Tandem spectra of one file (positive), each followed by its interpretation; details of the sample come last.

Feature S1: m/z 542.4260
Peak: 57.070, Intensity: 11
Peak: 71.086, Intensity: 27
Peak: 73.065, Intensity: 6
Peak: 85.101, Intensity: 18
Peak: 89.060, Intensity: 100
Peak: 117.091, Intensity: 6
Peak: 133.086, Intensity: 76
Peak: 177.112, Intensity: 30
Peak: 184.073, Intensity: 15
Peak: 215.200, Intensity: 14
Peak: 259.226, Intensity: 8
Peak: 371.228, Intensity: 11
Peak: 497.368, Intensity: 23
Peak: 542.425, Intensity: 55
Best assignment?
[M+NH4]+ of C27H56O9; a weak lead is CCCCCCCCCCCOCCOCCOCCOCCOCCOCCOCCOCCO or something close to it. Class: Organooxygen compounds. Retention time: 872 s.
Assigned peaks: 57.070 C4H9+ | 71.086 C5H11+ | 73.065 C4H9O+ | 85.101 C6H13+ | 89.060 C4H9O2+ | 117.091 C6H13O2+ | 133.086 C6H13O3+ | 177.112 C8H17O4+ | 184.073 C9H12O4+• | 215.200 C13H27O2+ | 259.226 C15H31O3+ | 371.228 C16H35O9+ | 497.368 C25H53O9+ | 542.425 C27H60NO9+ (precursor)
Ranked candidates for C27H56O9 [M+NH4]+: 35% CCCCCCCCCCCOCCOCCOCCOCCOCCOCCOCCOCCO | 65% not listed

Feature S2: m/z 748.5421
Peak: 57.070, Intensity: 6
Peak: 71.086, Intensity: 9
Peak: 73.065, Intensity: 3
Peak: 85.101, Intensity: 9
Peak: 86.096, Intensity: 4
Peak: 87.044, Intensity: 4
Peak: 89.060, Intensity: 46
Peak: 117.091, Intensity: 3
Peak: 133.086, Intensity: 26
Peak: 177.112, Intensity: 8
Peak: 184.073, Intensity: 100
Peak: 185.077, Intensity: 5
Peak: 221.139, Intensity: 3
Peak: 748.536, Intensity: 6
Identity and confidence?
By mass alone: 133.086 C6H13O3+, 89.060 C4H9O2+, 85.101 C6H13+, 71.086 C5H11+, 57.070 C4H9+. Often a marker: 133.086 (polyethylene glycol unit), 89.060 (polyethylene glycol unit); isomers are possible. Retention time: 886 s.

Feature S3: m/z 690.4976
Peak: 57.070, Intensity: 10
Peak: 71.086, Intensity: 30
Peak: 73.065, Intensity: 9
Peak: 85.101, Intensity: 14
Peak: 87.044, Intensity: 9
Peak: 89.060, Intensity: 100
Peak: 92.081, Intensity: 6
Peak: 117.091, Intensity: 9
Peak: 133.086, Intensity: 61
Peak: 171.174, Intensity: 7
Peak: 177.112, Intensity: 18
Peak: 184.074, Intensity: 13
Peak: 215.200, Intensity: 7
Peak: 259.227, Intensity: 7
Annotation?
[M+NH4]+ of C33H68O13; best candidate, uncertain: CCCCCCCCCOCCOCCOCCOCCOCCOCCOCCOCCOCCOCCOCCOCCO. Class: Organooxygen compounds. Retention time: 870 s.
Assigned peaks: 57.070 C4H9+ | 71.086 C5H11+ | 73.065 C4H9O+ | 85.101 C6H13+ | 87.044 C4H7O2+ | 89.060 C4H9O2+ | 117.091 C6H13O2+ | 133.086 C6H13O3+ | 171.174 C11H23O+ | 177.112 C8H17O4+ | 184.074 C9H12O4+• | 215.200 C13H27O2+ | 259.227 C15H31O3+
Ranked candidates for C33H68O13 [M+NH4]+: 53% CCCCCCCCCOCCOCCOCCOCCOCCOCCOCCOCCOCCOCCOCCOCCO | 47% not listed

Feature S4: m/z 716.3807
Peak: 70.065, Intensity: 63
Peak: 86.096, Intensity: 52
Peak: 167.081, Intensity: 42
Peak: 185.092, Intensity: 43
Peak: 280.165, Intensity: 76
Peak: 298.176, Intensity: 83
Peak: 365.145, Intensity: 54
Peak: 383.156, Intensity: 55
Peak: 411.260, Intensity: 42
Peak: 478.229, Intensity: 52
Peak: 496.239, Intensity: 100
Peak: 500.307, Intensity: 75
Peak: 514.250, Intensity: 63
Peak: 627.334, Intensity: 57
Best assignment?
C31H54N7O12+; most likely C31H53N7O12 as [M+H]+. No structure assigned. Retention time: 566 s.
Assigned peaks: 70.065 C4H8N+ | 86.096 C5H12N+ | 167.081 C8H11N2O2+ | 185.092 C8H13N2O3+ | 280.165 C14H22N3O3+ | 298.176 C14H24N3O4+ | 514.250 C22H36N5O9+ | 627.334 C28H47N6O10+

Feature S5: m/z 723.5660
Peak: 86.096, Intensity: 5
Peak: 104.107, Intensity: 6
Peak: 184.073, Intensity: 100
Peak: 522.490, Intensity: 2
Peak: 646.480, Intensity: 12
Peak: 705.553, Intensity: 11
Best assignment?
Tentative composition C38H80N2O8P+. Retention time: 834 s.
Assigned peaks: 86.096 C5H12N+ | 104.107 C5H14NO+ | 184.073 C5H15NO4P+ | 646.480 C35H69NO7P+ | 705.553 C38H78N2O7P+

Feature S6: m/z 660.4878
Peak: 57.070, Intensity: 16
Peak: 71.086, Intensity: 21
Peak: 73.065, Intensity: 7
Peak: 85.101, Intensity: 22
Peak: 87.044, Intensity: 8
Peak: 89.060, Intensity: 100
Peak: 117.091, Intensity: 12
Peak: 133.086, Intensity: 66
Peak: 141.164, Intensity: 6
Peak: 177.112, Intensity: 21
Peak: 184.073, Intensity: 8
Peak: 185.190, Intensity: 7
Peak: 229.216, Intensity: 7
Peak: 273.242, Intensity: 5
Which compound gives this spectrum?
[M+NH4]+ of C32H66O12; a weak lead is CCCCCCCCCCOCCOCCOCCOCCOCCOCCOCCOCCOCCOCCOCCO or something close to it. Class: Organooxygen compounds. Retention time: 888 s.
Assigned peaks: 57.070 C4H9+ | 71.086 C5H11+ | 73.065 C4H9O+ | 85.101 C6H13+ | 87.044 C4H7O2+ | 89.060 C4H9O2+ | 117.091 C6H13O2+ | 133.086 C6H13O3+ | 141.164 C10H21+ | 177.112 C8H17O4+ | 185.190 C12H25O+ | 229.216 C14H29O2+ | 273.242 C16H33O3+
Ranked candidates for C32H66O12 [M+NH4]+: 60% CCCCCCCCCCOCCOCCOCCOCCOCCOCCOCCOCCOCCOCCOCCO | 40% not listed

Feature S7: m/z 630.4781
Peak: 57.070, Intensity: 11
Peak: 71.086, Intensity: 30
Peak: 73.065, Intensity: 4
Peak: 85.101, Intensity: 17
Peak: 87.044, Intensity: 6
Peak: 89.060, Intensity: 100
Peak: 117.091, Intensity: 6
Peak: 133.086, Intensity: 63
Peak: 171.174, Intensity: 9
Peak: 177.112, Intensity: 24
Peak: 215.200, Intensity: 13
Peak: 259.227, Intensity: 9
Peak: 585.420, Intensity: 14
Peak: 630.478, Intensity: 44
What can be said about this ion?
[M+NH4]+ of C31H64O11; a weak lead is CCCCCCCCCCCOCCOCCOCCOCCOCCOCCOCCOCCOCCOCCO or something close to it. Class: Organooxygen compounds. Retention time: 871 s.
Assigned peaks: 57.070 C4H9+ | 71.086 C5H11+ | 73.065 C4H9O+ | 85.101 C6H13+ | 87.044 C4H7O2+ | 89.060 C4H9O2+ | 117.091 C6H13O2+ | 133.086 C6H13O3+ | 171.174 C11H23O+ | 177.112 C8H17O4+ | 215.200 C13H27O2+ | 259.227 C15H31O3+ | 585.420 C29H61O11+ | 630.478 C31H68NO11+ (precursor)
Ranked candidates for C31H64O11 [M+NH4]+: 35% CCCCCCCCCCCOCCOCCOCCOCCOCCOCCOCCOCCOCCOCCO | 65% not listed

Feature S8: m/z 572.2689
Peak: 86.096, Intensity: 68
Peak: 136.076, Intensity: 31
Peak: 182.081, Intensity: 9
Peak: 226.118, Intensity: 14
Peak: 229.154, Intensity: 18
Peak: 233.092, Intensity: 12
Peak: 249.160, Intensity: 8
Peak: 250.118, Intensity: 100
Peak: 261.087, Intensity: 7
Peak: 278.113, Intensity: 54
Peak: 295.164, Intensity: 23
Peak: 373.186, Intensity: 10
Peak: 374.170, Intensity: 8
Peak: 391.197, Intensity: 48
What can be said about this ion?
By mass alone: 136.076 C8H10NO+, 86.096 C5H12N+. Often a marker: 136.076 (tyrosine immonium), 86.096 (leucine or isoleucine immonium); isomers are possible. Retention time: 562 s.

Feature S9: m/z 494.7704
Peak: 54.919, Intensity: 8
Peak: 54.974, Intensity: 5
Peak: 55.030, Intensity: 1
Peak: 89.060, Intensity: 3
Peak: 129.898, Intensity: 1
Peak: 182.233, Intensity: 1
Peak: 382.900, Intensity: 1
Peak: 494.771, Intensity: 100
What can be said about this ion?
Likely inorganic or metal-containing ion. Retention time: 653 s.

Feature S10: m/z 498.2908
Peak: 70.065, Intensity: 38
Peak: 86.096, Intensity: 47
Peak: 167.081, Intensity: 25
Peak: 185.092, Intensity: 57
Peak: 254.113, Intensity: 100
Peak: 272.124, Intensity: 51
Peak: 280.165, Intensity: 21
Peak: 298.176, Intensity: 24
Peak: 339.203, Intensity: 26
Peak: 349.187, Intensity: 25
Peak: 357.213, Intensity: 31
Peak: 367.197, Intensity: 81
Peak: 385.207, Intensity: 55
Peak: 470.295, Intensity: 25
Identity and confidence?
Tentative composition C23H40N5O7+. Retention time: 567 s.
Assigned peaks: 70.065 C4H8N+ | 86.096 C5H12N+ | 167.081 C8H11N2O2+ | 185.092 C8H13N2O3+ | 254.113 C11H16N3O4+ | 272.124 C11H18N3O5+ | 280.165 C14H22N3O3+ | 298.176 C14H24N3O4+ | 339.203 C16H27N4O4+ | 349.187 C17H25N4O4+ | 357.213 C16H29N4O5+ | 367.197 C17H27N4O5+ | 385.207 C17H29N4O6+ | 470.295 C22H40N5O6+

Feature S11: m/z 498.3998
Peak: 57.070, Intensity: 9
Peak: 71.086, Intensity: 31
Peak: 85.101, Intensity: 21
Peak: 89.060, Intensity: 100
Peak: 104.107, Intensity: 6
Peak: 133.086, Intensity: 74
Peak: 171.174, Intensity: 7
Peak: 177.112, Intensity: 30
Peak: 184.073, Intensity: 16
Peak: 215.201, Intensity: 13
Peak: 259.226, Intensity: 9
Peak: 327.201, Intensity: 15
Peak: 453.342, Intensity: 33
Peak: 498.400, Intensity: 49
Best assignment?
[M+NH4]+ of C25H52O8; a weak lead is CCCCCCCCCCCOCCOCCOCCOCCOCCOCCOCCO or something close to it. Retention time: 872 s.
Assigned peaks: 57.070 C4H9+ | 71.086 C5H11+ | 85.101 C6H13+ | 89.060 C4H9O2+ | 133.086 C6H13O3+ | 171.174 C11H23O+ | 177.112 C8H17O4+ | 184.073 C9H12O4+• | 215.201 C13H27O2+ | 259.226 C15H31O3+ | 327.201 C14H31O8+ | 453.342 C23H49O8+ | 498.400 C25H56NO8+ (precursor)
Ranked candidates for C25H52O8 [M+NH4]+: 59% CCCCCCCCCCCOCCOCCOCCOCCOCCOCCOCCO | 41% not listed

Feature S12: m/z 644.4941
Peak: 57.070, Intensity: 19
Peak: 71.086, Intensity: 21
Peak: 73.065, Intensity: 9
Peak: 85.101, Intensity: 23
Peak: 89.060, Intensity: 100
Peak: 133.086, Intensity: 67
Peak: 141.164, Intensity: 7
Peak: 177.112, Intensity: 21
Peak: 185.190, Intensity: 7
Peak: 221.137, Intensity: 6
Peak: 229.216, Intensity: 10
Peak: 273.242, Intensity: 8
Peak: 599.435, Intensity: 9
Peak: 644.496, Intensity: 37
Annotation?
[M+NH4]+ of C32H66O11; a weak lead is CCCCCCCCCCCCOCCOCCOCCOCCOCCOCCOCCOCCOCCOCCO or something close to it. Class: Organooxygen compounds. Retention time: 888 s.
Assigned peaks: 57.070 C4H9+ | 71.086 C5H11+ | 73.065 C4H9O+ | 85.101 C6H13+ | 89.060 C4H9O2+ | 133.086 C6H13O3+ | 141.164 C10H21+ | 177.112 C8H17O4+ | 185.190 C12H25O+ | 221.137 C10H21O5+ | 229.216 C14H29O2+ | 273.242 C16H33O3+ | 599.435 C30H63O11+ | 644.496 C32H70NO11+ (precursor)
Ranked candidates for C32H66O11 [M+NH4]+: 52% CCCCCCCCCCCCOCCOCCOCCOCCOCCOCCOCCOCCOCCOCCO | 48% not listed

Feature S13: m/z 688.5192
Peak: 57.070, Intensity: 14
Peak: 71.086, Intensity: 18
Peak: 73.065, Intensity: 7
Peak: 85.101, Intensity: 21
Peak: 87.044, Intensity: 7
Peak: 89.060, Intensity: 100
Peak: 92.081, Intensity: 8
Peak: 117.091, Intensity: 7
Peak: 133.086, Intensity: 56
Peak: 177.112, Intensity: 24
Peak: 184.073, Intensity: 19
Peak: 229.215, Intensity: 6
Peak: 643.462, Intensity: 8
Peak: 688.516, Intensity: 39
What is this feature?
[M+NH4]+ of C34H70O12; a weak lead is CCCCCCCCCCCCOCCOCCOCCOCCOCCOCCOCCOCCOCCOCCOCCO or something close to it. Class: Organooxygen compounds. Retention time: 888 s.
Assigned peaks: 57.070 C4H9+ | 71.086 C5H11+ | 73.065 C4H9O+ | 85.101 C6H13+ | 87.044 C4H7O2+ | 89.060 C4H9O2+ | 117.091 C6H13O2+ | 133.086 C6H13O3+ | 177.112 C8H17O4+ | 184.073 C9H12O4+• | 229.215 C14H29O2+ | 643.462 C32H67O12+ | 688.516 C34H74NO12+ (precursor)
Ranked candidates for C34H70O12 [M+NH4]+: 55% CCCCCCCCCCCCOCCOCCOCCOCCOCCOCCOCCOCCOCCOCCOCCO | 45% not listed

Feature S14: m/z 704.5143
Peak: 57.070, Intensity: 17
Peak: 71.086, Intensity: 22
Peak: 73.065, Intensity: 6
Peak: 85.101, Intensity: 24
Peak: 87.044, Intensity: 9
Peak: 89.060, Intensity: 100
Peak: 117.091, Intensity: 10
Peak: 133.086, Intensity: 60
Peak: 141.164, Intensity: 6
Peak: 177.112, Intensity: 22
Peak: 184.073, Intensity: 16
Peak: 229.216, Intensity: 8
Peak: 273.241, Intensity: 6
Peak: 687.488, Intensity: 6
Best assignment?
[M+NH4]+ of C34H70O13; a weak lead is CCCCCCCCCCOCCOCCOCCOCCOCCOCCOCCOCCOCCOCCOCCOCCO or something close to it. Class: Organooxygen compounds. Retention time: 888 s.
Assigned peaks: 57.070 C4H9+ | 71.086 C5H11+ | 73.065 C4H9O+ | 85.101 C6H13+ | 87.044 C4H7O2+ | 89.060 C4H9O2+ | 117.091 C6H13O2+ | 133.086 C6H13O3+ | 141.164 C10H21+ | 177.112 C8H17O4+ | 184.073 C9H12O4+• | 229.216 C14H29O2+ | 273.241 C16H33O3+ | 687.488 C34H71O13+
Ranked candidates for C34H70O13 [M+NH4]+: 52% CCCCCCCCCCOCCOCCOCCOCCOCCOCCOCCOCCOCCOCCOCCOCCO | 48% not listed

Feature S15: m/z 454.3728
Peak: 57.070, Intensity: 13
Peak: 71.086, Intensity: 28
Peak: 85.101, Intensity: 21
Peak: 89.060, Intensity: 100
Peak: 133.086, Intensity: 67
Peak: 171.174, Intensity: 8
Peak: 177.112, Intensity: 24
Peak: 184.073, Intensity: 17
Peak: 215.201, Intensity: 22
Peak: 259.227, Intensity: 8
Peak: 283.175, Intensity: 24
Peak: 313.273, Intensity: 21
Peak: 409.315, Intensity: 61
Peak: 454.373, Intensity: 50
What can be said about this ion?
[M+NH4]+ of C23H48O7; a weak lead is CCCCCCCCCCCOCCOCCOCCOCCOCCOCCO or something close to it. Class: Organooxygen compounds. Retention time: 873 s.
Assigned peaks: 57.070 C4H9+ | 71.086 C5H11+ | 85.101 C6H13+ | 89.060 C4H9O2+ | 133.086 C6H13O3+ | 171.174 C11H23O+ | 177.112 C8H17O4+ | 215.201 C13H27O2+ | 283.175 C12H27O7+ | 409.315 C21H45O7+ | 454.373 C23H52NO7+ (precursor)
Ranked candidates for C23H48O7 [M+NH4]+: 37% CCCCCCCCCCCOCCOCCOCCOCCOCCOCCO | 63% not listed

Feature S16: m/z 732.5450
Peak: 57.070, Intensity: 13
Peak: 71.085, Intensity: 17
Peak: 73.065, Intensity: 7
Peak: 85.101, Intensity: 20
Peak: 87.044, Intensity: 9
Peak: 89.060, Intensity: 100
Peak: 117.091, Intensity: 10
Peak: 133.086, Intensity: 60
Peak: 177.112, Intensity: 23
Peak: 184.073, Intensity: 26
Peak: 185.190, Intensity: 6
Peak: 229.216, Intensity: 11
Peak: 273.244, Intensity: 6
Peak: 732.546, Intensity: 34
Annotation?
[M+NH4]+ of C36H74O13; a weak lead is CCCCCCCCCCCCOCCOCCOCCOCCOCCOCCOCCOCCOCCOCCOCCOCCO or something close to it. Class: Organooxygen compounds. Retention time: 888 s.
Assigned peaks: 57.070 C4H9+ | 71.085 C5H11+ | 73.065 C4H9O+ | 85.101 C6H13+ | 87.044 C4H7O2+ | 89.060 C4H9O2+ | 117.091 C6H13O2+ | 133.086 C6H13O3+ | 177.112 C8H17O4+ | 184.073 C9H12O4+• | 185.190 C12H25O+ | 229.216 C14H29O2+ | 732.546 C36H78NO13+ (precursor)
Ranked candidates for C36H74O13 [M+NH4]+: 50% CCCCCCCCCCCCOCCOCCOCCOCCOCCOCCOCCOCCOCCOCCOCCOCCO | 50% not listed

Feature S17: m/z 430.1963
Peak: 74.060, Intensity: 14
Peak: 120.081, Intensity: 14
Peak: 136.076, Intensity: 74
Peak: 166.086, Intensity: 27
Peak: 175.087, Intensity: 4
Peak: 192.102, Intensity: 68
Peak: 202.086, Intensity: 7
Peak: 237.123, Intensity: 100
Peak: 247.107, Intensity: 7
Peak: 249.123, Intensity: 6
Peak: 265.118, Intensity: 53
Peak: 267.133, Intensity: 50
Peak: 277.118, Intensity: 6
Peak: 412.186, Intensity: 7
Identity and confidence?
Likely Tyr-Thr-Phe, CC(O)C(NC(=O)C(N)Cc1ccc(O)cc1)C(=O)NC(Cc1ccccc1)C(=O)O or a close isomer (C22H27N3O6, [M+H]+). Class: Carboxylic acids and derivatives. Retention time: 561 s.
Assigned peaks: 74.060 C3H8NO+ | 120.081 C8H10N+ | 136.076 C8H10NO+ | 166.086 C9H12NO2+ | 192.102 C11H14NO2+ | 202.086 C12H12NO2+ | 237.123 C12H17N2O3+ | 247.107 C13H15N2O3+ | 249.123 C13H17N2O3+ | 265.118 C13H17N2O4+ | 267.133 C13H19N2O4+ | 277.118 C14H17N2O4+ | 412.186 C22H26N3O5+
Ranked candidates for C22H27N3O6 [M+H]+: 75% Tyr-Thr-Phe, CC(O)C(NC(=O)C(N)Cc1ccc(O)cc1)C(=O)NC(Cc1ccccc1)C(=O)O | 25% not listed

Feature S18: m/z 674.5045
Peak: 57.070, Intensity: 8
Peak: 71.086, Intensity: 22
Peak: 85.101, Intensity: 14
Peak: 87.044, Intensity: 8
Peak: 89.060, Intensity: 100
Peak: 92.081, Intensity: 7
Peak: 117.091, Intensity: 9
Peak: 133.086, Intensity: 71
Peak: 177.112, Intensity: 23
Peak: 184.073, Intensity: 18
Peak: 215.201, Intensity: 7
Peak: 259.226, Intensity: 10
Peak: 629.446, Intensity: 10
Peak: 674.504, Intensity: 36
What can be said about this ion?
[M+NH4]+ of C33H68O12; a weak lead is CCCCCCCCCCCOCCOCCOCCOCCOCCOCCOCCOCCOCCOCCOCCO or something close to it. Class: Organooxygen compounds. Retention time: 870 s.
Assigned peaks: 57.070 C4H9+ | 71.086 C5H11+ | 85.101 C6H13+ | 87.044 C4H7O2+ | 89.060 C4H9O2+ | 117.091 C6H13O2+ | 133.086 C6H13O3+ | 177.112 C8H17O4+ | 184.073 C9H12O4+• | 215.201 C13H27O2+ | 259.226 C15H31O3+ | 629.446 C31H65O12+ | 674.504 C33H72NO12+ (precursor)
Ranked candidates for C33H68O12 [M+NH4]+: 37% CCCCCCCCCCCOCCOCCOCCOCCOCCOCCOCCOCCOCCOCCOCCO | 63% not listed

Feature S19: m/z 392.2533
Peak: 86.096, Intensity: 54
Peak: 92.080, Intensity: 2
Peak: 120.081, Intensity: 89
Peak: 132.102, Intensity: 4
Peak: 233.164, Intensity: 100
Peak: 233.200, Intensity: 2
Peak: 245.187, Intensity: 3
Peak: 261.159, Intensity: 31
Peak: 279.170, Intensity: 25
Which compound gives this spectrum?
[M+H]+ of C21H33N3O4; a weak lead is Phe-Leu-Leu, CC(C)CC(NC(=O)C(CC(C)C)NC(=O)C(N)Cc1ccccc1)C(=O)O or something close to it. Class: Polypeptides. Retention time: 653 s.
Assigned peaks: 86.096 C5H12N+ | 120.081 C8H10N+ | 233.164 C14H21N2O+ | 261.159 C15H21N2O2+ | 279.170 C15H23N2O3+
Ranked candidates for C21H33N3O4 [M+H]+: 34% Phe-Leu-Leu, CC(C)CC(NC(=O)C(CC(C)C)NC(=O)C(N)Cc1ccccc1)C(=O)O | 14% Phe-Leu-Ile, CCC(C)C(NC(=O)C(CC(C)C)NC(=O)C(N)Cc1ccccc1)C(=O)O | 8% Phe-Ile-Leu, CCC(C)C(NC(=O)C(N)Cc1ccccc1)C(=O)NC(CC(C)C)C(=O)O | 5% Phe-Ile-Ile, CCC(C)C(NC(=O)C(NC(=O)C(N)Cc1ccccc1)C(C)CC)C(=O)O | 39% not listed

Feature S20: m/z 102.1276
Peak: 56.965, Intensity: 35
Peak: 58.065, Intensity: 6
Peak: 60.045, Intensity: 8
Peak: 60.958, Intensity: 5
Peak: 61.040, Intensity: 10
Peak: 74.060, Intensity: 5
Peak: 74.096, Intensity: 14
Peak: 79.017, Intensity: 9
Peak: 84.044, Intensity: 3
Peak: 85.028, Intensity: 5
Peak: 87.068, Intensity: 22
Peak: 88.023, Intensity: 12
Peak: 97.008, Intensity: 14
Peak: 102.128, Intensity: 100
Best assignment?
Tentative composition C6H16N+. Retention time: 585 s.

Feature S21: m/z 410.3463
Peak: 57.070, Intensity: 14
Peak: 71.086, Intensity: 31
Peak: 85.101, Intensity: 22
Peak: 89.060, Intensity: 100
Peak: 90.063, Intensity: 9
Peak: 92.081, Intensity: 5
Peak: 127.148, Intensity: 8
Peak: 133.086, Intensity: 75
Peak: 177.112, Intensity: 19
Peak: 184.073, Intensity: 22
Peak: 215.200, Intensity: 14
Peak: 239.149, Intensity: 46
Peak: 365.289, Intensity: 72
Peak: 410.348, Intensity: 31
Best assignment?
[M+NH4]+ of C21H44O6; a weak lead is 2-[2-[2-[2-(2-undecoxyethoxy)ethoxy]ethoxy]ethoxy]ethanol, CCCCCCCCCCCOCCOCCOCCOCCOCCO or something close to it. Class: Organooxygen compounds. Retention time: 873 s.
Assigned peaks: 57.070 C4H9+ | 71.086 C5H11+ | 85.101 C6H13+ | 127.148 C9H19+ | 215.200 C13H27O2+ | 239.149 C10H23O6+ | 365.289 C19H41O6+ | 410.348 C21H48NO6+ (precursor)
Ranked candidates for C21H44O6 [M+NH4]+: 53% 2-[2-[2-[2-(2-undecoxyethoxy)ethoxy]ethoxy]ethoxy]ethanol, CCCCCCCCCCCOCCOCCOCCOCCOCCO | 6% CC(C)CCCCCCCCOCCOCCOCCOCCOCCO | 5% CCCCCCCC(C)CCOCCOCCOCCOCCOCCO | 5% CCC(C)CCCCCCCOCCOCCOCCOCCOCCO | 31% not listed

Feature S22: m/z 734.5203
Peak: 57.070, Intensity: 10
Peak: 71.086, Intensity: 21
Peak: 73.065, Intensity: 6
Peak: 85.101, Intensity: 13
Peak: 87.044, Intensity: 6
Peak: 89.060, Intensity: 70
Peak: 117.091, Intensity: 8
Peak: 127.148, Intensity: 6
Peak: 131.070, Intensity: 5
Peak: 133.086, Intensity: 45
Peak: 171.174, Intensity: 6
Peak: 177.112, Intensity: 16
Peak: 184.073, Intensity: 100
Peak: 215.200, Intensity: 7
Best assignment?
By mass alone: 171.174 C11H23O+, 133.086 C6H13O3+, 127.148 C9H19+, 117.091 C6H13O2+, 89.060 C4H9O2+, 87.044 C4H7O2+, 85.101 C6H13+, 73.065 C4H9O+, 71.086 C5H11+, 57.070 C4H9+. Often a marker: 133.086 (polyethylene glycol unit), 89.060 (polyethylene glycol unit); isomers are possible. Retention time: 870 s.

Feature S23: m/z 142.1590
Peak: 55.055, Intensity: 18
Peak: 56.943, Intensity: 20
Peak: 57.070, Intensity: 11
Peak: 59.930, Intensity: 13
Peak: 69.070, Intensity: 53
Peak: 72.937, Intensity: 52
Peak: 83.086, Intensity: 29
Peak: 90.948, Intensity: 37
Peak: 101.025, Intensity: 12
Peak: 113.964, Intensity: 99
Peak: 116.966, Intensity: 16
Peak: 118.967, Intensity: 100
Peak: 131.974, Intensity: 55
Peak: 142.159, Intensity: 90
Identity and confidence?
Tentative composition C9H20N+. The call may need more than this one scan. Much of the strong signal is not assigned to this ion. Retention time: 673 s.

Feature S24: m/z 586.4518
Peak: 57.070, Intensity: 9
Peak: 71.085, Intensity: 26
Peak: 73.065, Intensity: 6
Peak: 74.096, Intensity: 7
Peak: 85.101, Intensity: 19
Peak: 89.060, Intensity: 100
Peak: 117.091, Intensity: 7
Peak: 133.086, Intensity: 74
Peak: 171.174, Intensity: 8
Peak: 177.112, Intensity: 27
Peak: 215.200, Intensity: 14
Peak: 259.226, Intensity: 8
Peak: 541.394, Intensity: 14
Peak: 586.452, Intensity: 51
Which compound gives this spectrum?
[M+NH4]+ of C29H60O10; a weak lead is CCCCCCCCCCCOCCOCCOCCOCCOCCOCCOCCOCCOCCO or something close to it. Class: Organooxygen compounds. Retention time: 871 s.
Assigned peaks: 57.070 C4H9+ | 71.085 C5H11+ | 73.065 C4H9O+ | 85.101 C6H13+ | 89.060 C4H9O2+ | 117.091 C6H13O2+ | 133.086 C6H13O3+ | 171.174 C11H23O+ | 177.112 C8H17O4+ | 215.200 C13H27O2+ | 259.226 C15H31O3+ | 541.394 C27H57O10+ | 586.452 C29H64NO10+ (precursor)
Ranked candidates for C29H60O10 [M+NH4]+: 35% CCCCCCCCCCCOCCOCCOCCOCCOCCOCCOCCOCCOCCO | 65% not listed

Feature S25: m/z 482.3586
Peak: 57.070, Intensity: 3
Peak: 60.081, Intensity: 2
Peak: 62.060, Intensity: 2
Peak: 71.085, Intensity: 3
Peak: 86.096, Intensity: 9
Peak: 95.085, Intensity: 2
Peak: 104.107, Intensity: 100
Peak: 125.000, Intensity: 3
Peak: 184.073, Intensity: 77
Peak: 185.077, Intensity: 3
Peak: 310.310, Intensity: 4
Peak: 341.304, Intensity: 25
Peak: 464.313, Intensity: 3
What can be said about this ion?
Tentatively the lipid LPC O-16:0 (C24H52NO6P, [M+H]+). Retention time: 812 s.
Assigned peaks: 86.096 C5H12N+ | 104.107 C5H14NO+ | 184.073 C5H15NO4P+ | 341.304 C21H41O3+

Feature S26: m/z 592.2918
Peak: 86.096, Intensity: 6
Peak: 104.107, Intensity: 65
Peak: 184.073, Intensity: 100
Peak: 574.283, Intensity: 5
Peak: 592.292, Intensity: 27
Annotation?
Candidate ion formulas, none certain: C25H47NNaO13+ (96% of fragment height). By mass alone: 104.107 C5H14NO+, 86.096 C5H12N+. Often a marker: 104.107 (choline); isomers are possible. Retention time: 796 s.

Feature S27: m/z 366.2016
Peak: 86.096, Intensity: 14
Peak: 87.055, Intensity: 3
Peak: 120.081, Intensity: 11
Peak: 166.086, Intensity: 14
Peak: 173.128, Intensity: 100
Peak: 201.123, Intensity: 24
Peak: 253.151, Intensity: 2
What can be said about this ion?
[M+H]+ of C18H27N3O5; a weak lead is Ser-Leu-Phe, CC(C)CC(NC(=O)C(N)CO)C(=O)NC(Cc1ccccc1)C(=O)O or something close to it. Class: Polypeptides. Retention time: 600 s.
Assigned peaks: 86.096 C5H12N+ | 120.081 C8H10N+ | 166.086 C9H12NO2+ | 173.128 C8H17N2O2+ | 201.123 C9H17N2O3+
Ranked candidates for C18H27N3O5 [M+H]+: 26% Ser-Leu-Phe, CC(C)CC(NC(=O)C(N)CO)C(=O)NC(Cc1ccccc1)C(=O)O | 7% Ser-Ile-Phe, CCC(C)C(NC(=O)C(N)CO)C(=O)NC(Cc1ccccc1)C(=O)O | 67% not listed

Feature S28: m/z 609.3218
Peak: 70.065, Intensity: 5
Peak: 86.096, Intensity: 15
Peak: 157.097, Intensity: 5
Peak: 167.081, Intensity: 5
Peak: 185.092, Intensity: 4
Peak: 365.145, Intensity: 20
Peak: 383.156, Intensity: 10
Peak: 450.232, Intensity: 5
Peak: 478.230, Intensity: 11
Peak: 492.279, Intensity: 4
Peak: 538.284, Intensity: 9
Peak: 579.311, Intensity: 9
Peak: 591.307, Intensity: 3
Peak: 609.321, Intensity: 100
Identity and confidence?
C26H46N6NaO9+; most likely C26H46N6O9 as [M+Na]+. No structure assigned. Class: Polypeptides. Another ion of the same compound would help confirm this. Retention time: 567 s.
Assigned peaks: 70.065 C4H8N+ | 86.096 C5H12N+ | 157.097 C7H13N2O2+ | 167.081 C8H11N2O2+ | 185.092 C8H13N2O3+ | 365.145 C16H21N4O6+ | 383.156 C16H23N4O7+ | 450.232 C19H33N5NaO6+ | 492.279 C22H39N5NaO6+ | 538.284 C23H41N5NaO8+ | 579.311 C25H44N6NaO8+ | 609.321 C26H46N6NaO9+ (precursor)

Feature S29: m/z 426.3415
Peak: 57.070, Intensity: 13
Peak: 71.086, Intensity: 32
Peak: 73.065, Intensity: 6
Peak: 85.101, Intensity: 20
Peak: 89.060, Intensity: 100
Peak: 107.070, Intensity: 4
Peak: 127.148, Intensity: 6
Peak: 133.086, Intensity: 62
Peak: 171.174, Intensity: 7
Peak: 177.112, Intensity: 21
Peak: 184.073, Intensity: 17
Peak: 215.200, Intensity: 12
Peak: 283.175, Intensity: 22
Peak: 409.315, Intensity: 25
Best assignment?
[M+NH4]+ of C21H44O7; best candidate, uncertain: CCCCCCCCCOCCOCCOCCOCCOCCOCCO. Class: Organooxygen compounds. Retention time: 873 s.
Assigned peaks: 57.070 C4H9+ | 71.086 C5H11+ | 73.065 C4H9O+ | 85.101 C6H13+ | 89.060 C4H9O2+ | 127.148 C9H19+ | 133.086 C6H13O3+ | 171.174 C11H23O+ | 177.112 C8H17O4+ | 215.200 C13H27O2+ | 283.175 C12H27O7+ | 409.315 C21H45O7+
Ranked candidates for C21H44O7 [M+NH4]+: 64% CCCCCCCCCOCCOCCOCCOCCOCCOCCO | 36% not listed

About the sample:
Organism: Homo sapiens
Preparation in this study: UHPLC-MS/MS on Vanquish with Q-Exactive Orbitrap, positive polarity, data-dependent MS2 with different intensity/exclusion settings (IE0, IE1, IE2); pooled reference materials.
Sample: method: LC-MS/MS positive, data-dependent MS2 setting IE0; material: saliva
Study: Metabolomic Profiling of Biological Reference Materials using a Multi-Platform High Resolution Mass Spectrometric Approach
